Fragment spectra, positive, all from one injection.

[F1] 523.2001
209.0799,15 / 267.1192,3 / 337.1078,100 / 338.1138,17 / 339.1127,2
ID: Ion formula probably C21H32N4NaO10+. This ion alone may not settle the call. RT = 2.4 min

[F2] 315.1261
105.0346,37 <C7H5O+ benzoyl> / 106.0370,2 / 149.0614,100 <C9H9O2+> / 150.0654,9 / 152.0487,2 / 153.0559,2 / 166.0639,3 / 167.0725,6 <C9H11O3+> / 178.0642,7 / 179.0352,4 / 181.0870,3 / 182.0592,11 / 183.0656,2 / 194.0595,14 / 195.0645,3 / 197.0826,13 <C10H13O4+> / 209.0823,5 <C11H13O4+> / 235.0990,3
ID: Likely Diethylene glycol dibenzoate, O=C(OCCOCCOC(=O)c1ccccc1)c1ccccc1 (C18H18O5, [M+H]+). RT = 2.5 min.
Chance of each structure for C18H18O5 [M+H]+: 0.86 Diethylene glycol dibenzoate, O=C(OCCOCCOC(=O)c1ccccc1)c1ccccc1; 0.14 not listed

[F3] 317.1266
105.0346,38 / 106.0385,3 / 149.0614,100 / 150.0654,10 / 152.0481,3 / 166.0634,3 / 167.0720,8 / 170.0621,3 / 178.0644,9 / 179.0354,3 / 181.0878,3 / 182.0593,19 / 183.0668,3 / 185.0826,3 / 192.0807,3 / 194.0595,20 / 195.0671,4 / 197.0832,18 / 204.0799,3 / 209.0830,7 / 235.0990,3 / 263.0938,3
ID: Likely Diethylene glycol dibenzoate, O=C(OCCOCCOC(=O)c1ccccc1)c1ccccc1 (C18H18O5, [M+H]+). The selected precursor is its M+2 isotope peak. RT = 2.5 min

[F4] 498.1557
87.0445,3 / 97.0300,5 <C5H5O2+> / 115.0391,4 <C5H7O3+> / 125.0603,3 / 133.0511,5 <C5H9O4+> / 153.0561,26 <C8H9O3+> / 154.0634,8 / 167.0730,4 <C6H15O3S+> / 170.0612,4 / 185.0828,100 <C9H13O4+> / 186.0868,10 / 194.0591,5 / 197.0840,6 <C7H17O4S+> / 209.0828,11 / 227.0935,13 / 251.0957,4 <C10H19O5S+> / 251.1291,3 / 259.0682,4 / 268.0725,5 / 281.1048,3 / 283.1575,3 / 403.0935,4
ID: Ion formula probably C19H29N3NaO9S+. This ion alone may not settle the call. RT = 2.5 min

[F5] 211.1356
77.0390,5 <C6H5+> / 95.0508,31 <C6H7O+> / 99.0443,14 <C5H7O2+> / 105.0347,100 <C7H5O+> / 106.0395,6 / 135.0819,6 <C9H11O+> / 149.0614,41 <C9H9O2+>
ID: C12H19O3+; most likely C12H18O3 as [M+H]+. No structure assigned. A better scan would help confirm this. RT = 2.6 min.
Chance of each structure for C12H18O3 [M+H]+: 0.13 2,2-diethoxyethoxybenzene, CCOC(COc1ccccc1)OCC; 0.87 not listed

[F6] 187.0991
79.0554,36 <C6H7+> / 81.0705,26 <C6H9+> / 82.0741,6 / 91.0539,5 <C7H7+> / 93.0706,10 <C7H9+> / 95.0493,8 <C6H7O+> / 95.0866,100 <C7H11+> / 96.0889,4 / 97.0648,4 <C6H9O+> / 105.0461,9 / 105.0708,26 <C8H9+> / 109.0668,5 <C7H9O+> / 123.0827,70 / 124.0866,7 / 141.0922,6 <C8H13O2+> / 151.0762,5 <C9H11O2+>
ID: C9H15O4+; most likely C9H14O4 as [M+H]+. No structure assigned. A better scan would help confirm this. RT = 2.6 min

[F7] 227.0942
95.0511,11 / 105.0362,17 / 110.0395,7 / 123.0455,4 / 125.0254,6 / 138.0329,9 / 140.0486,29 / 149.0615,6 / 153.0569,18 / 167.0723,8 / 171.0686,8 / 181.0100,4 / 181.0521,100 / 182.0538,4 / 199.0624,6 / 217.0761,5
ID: The ion is C11H15O5+. A better scan would help confirm this. Some main peaks are unassigned, so the spectrum may be mixed. RT = 2.7 min

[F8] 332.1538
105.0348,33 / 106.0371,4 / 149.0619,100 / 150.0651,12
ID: The ion is C18H22NO5+. A better scan would help confirm this. Some main peaks are unassigned, so the spectrum may be mixed. RT = 2.7 min

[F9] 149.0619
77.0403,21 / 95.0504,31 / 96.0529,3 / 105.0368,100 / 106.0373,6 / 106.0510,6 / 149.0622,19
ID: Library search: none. Candidate ion formulas, none certain: C6H13O2S+, score 0.40. RT = 2.8 min

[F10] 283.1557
91.0560,5 <C7H7+> / 95.0511,5 <C6H7O+> / 119.0871,5 <C9H11+> / 121.0668,4 <C8H9O+> / 124.0880,5 / 153.0558,8 <C8H9O3+> / 163.0336,5 / 167.0711,5 <C9H11O3+> / 168.0813,7 / 172.0640,7 / 179.0790,4 / 196.0792,5 / 197.0181,13 / 204.0406,4 / 215.0288,7 / 265.1452,56 <C15H21O4+> / 281.1416,29 / 283.1551,100 <C15H23O5+ precursor>
ID: Ion formula probably C15H23O5+. A better scan would help confirm this. RT = 2.8 min

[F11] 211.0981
84.9607,4 / 95.0496,12 <C6H7O+> / 105.0346,100 <C7H5O+ benzoyl> / 106.0391,6 / 107.0495,5 <C7H7O+> / 119.0599,8 / 149.0616,47 <C9H9O2+>
ID: Likely 2-(2-Hydroxyethoxy)ethyl benzoate, O=C(OCCOCCO)c1ccccc1 (C11H14O4, [M+H]+). RT = 2.8 min.
Chance of each structure for C11H14O4 [M+H]+: 0.74 2-(2-Hydroxyethoxy)ethyl benzoate, O=C(OCCOCCO)c1ccccc1; 0.26 not listed

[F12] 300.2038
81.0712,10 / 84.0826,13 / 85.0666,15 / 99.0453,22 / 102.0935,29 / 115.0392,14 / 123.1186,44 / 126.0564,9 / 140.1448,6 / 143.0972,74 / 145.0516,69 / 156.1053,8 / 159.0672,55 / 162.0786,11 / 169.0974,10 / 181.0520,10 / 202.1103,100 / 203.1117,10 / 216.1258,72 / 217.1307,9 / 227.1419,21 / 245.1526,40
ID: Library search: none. Formula: undetermined. Low-mass fragments fit 140.1448 C9H18N+, 123.1186 C9H15+, 85.0666 C5H9O+, 84.0826 C5H10N+, 81.0712 C6H9+. RT = 2.9 min

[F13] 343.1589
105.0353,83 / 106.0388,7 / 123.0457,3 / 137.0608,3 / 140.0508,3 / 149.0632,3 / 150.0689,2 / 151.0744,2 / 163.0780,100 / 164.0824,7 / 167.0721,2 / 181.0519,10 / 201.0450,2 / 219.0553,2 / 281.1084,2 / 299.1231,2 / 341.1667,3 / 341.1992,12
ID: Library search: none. Candidate ion formulas, none certain: C18H23N4OS+, score 0.22. RT = 2.9 min

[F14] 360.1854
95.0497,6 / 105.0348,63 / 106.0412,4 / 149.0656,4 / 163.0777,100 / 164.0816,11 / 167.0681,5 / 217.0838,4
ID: The ion is C20H26NO5+. Some main peaks are unassigned, so the spectrum may be mixed. RT = 2.9 min

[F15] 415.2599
87.0444,7 <C4H7O2+> / 89.0610,100 <C4H9O2+> / 95.0884,4 / 105.0361,7 / 107.0731,4 / 133.0876,59 <C6H13O3+> / 149.0610,5 <C9H9O2+> / 177.1147,15 / 202.1099,7 / 213.0463,4 / 216.1274,5 / 225.1104,5 <C12H17O4+> / 231.0556,10 / 233.0820,5 / 239.0833,4 / 239.1282,11 / 241.0806,5 / 241.1069,6 / 249.0686,12 / 259.0932,5 / 395.1911,4 / 413.2208,8
ID: Likely Nonaethylene glycol, OCCOCCOCCOCCOCCOCCOCCOCCOCCO (C18H38O10, [M+H]+). Likely class: Organooxygen compounds. RT = 3.0 min.
Chance of each structure for C18H38O10 [M+H]+: 0.76 Nonaethylene glycol, OCCOCCOCCOCCOCCOCCOCCOCCOCCO; 0.24 not listed

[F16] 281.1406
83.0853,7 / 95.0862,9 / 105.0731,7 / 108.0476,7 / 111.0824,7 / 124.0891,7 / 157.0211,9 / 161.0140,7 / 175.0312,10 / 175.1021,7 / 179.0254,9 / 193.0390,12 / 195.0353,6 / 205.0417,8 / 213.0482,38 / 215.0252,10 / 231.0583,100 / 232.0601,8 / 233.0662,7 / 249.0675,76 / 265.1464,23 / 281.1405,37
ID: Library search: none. Formula: undetermined. Low-mass fragments fit 111.0824 C7H11O+, 95.0862 C7H11+, 83.0853 C6H11+. RT = 3.0 min

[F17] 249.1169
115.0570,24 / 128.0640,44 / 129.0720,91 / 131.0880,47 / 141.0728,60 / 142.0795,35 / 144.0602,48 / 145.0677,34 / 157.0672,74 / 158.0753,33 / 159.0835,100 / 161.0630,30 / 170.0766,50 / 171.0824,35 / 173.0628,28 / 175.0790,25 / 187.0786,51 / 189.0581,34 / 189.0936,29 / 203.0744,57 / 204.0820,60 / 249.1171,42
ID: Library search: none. Candidate ion formulas, none certain: C11H21O4S+, score 0.69. If right, neutral C11H20O4S, [M+H]+. Assuming C11H21O4S+: main product ions: 203.0744 C9H15O3S+, 189.0936 C9H17O2S+, 189.0581 C8H13O3S+, 187.0786 C9H15O2S+, 175.0790 C8H15O2S+, 173.0628 C8H13O2S+, 171.0824 C9H15OS+, 161.0630 C7H13O2S+, 159.0835 C8H15OS+, 157.0672 C8H13OS+, 145.0677 C7H13OS+, 141.0728 C8H13S+, 131.0880 C7H15S+, 115.0570 C6H11S+. Precursor loses C2H6O to 203.0744. RT = 3.1 min

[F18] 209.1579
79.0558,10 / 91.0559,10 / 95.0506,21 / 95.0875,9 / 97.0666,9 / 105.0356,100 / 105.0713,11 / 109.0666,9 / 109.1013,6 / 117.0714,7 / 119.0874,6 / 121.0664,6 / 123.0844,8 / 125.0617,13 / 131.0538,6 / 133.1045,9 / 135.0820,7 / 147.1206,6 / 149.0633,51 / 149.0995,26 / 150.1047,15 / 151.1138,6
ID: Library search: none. Formula: undetermined. Low-mass fragments fit 151.1138 C10H15O+, 125.0617 C7H9O2+, 109.0666 C7H9O+, 97.0666 C6H9O+, 95.0875 C7H11+. RT = 3.2 min

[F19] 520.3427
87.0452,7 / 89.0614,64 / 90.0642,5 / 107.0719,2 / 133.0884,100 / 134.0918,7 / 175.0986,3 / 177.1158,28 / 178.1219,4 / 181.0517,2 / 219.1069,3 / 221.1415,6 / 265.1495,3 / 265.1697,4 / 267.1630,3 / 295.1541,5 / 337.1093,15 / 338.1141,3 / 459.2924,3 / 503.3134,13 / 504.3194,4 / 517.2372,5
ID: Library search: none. Formula: undetermined. Precursor loses NH3 to 503.3134. Low-mass fragments fit 89.0614 C4H9O2+, 87.0452 C4H7O2+. RT = 3.2 min

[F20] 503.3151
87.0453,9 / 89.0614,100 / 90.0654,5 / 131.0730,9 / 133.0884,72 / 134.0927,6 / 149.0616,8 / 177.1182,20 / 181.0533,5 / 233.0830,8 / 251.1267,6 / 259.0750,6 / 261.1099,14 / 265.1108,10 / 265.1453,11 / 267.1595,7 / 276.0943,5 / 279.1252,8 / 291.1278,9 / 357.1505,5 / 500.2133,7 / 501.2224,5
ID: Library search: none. Candidate ion formulas, none certain: C25H47N2O6S+, score 0.08. Low-mass fragments fit 89.0614 C4H9O2+, 87.0453 C4H7O2+. RT = 3.2 min

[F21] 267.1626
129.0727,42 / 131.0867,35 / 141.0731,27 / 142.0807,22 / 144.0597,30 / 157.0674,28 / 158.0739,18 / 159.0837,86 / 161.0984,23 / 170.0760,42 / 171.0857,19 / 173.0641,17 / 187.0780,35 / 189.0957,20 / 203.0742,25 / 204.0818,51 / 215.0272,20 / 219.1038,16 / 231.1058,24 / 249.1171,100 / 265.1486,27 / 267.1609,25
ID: Ion formula probably C15H23O4+. A better scan would help confirm this. Some main peaks are unassigned, so the spectrum may be mixed. RT = 3.2 min

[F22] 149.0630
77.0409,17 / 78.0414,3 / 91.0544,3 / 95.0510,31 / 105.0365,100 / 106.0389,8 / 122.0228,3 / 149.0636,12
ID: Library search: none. Candidate ion formulas, none certain: C6H13O2S+, score 0.62. If right, neutral C6H12O2S, [M+H]+. Assuming C6H13O2S+: fragment formulas: 105.0365 C4H9OS+, 95.0510 C6H7O+, 77.0409 C3H9S+. RT = 3.3 min

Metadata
Species: Homo sapiens
Acquired on: maXis
Preparation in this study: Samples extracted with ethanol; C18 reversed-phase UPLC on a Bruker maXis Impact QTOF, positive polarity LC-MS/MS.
Method: C18 RP-UPLC maXis Impact positive mode
Clinical group: healthy late preterm infant
Material: oral cavity swab
Accession: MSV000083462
